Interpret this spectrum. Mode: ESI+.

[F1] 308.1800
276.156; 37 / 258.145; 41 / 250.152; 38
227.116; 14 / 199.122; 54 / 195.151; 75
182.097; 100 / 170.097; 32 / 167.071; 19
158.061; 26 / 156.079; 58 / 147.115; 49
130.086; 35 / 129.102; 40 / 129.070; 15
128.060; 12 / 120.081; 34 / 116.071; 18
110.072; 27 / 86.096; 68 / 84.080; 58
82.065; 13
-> By mass alone: 116.071 C5H10NO2+, 86.096 C5H12N+, 84.080 C5H10N+. Formula candidates: C16H26N3OS+, score 0.12. RT 118 s.

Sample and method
Source given for the study: Escherichia coli
Instrument: maXis 4G
Material: culture supernatant
Medium: tryptic soy broth
Extract: solid-phase extraction, methanol eluate
Study: AMG Bloom Attack
